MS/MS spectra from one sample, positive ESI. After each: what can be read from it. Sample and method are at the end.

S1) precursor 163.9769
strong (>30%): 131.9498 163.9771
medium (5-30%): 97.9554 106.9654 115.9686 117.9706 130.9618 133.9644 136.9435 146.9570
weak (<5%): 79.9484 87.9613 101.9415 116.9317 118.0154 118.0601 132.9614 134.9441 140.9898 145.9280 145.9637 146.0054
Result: Reads as inorganic or metal-containing ion. (p = 0.80). RT = 0.7 min

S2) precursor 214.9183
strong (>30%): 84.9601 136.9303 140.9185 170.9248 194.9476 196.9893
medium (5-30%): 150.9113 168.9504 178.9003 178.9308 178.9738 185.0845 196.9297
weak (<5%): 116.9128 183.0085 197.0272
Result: Reads as inorganic or metal-containing ion. (p = 0.80). RT = 0.7 min

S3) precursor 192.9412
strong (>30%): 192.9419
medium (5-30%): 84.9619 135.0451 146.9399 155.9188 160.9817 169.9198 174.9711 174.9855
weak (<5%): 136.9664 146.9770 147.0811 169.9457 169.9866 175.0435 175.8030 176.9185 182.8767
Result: Reads as inorganic or metal-containing ion. This scan alone may not settle the call. (p = 0.76). RT = 0.8 min

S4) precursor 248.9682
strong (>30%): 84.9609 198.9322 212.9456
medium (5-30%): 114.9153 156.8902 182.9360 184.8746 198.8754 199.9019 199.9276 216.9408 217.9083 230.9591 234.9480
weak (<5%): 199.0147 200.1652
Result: Reads as inorganic or metal-containing ion. (p = 0.80). RT = 0.6 min

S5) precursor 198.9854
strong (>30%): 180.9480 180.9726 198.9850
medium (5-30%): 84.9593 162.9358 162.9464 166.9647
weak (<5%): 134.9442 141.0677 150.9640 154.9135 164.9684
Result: Reads as inorganic or metal-containing ion. (p = 0.80). RT = 0.8 min

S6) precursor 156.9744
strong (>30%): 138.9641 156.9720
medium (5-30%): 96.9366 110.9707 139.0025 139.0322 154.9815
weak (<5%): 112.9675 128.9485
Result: Reads as inorganic or metal-containing ion. This scan alone may not settle the call. (p = 0.70). RT = 0.8 min

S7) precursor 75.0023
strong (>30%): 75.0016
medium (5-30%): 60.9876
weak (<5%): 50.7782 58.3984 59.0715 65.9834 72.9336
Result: Reads as inorganic or metal-containing ion. This scan alone may not settle the call. (p = 0.71). RT = 0.7 min

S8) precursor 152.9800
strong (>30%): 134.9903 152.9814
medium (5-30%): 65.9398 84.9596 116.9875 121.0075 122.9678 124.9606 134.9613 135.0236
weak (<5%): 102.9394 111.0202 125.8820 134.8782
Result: Reads as inorganic or metal-containing ion. (p = 0.80). RT = 0.8 min

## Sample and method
Sample origin: Mus musculus
MS platform: 6545 Q-TOF LC/MS
Study design: Bronchoalveolar lavage fluid from mice with or without induced acute respiratory distress syndrome was analysed by untargeted metabolomics. ARDS mice were treated with engineered extracellular vesicles carrying IL-10 or IL-4, and compared with sham-treated and LPS-only mice and with healthy controls.
This injection: treatment: untreated control; latitude and longitude as deposited: 40.00 N, 83.02 W; material: bronchoalveolar lavage fluid; extract: chloroform-methanol-water (1:3:1); health: healthy
Title: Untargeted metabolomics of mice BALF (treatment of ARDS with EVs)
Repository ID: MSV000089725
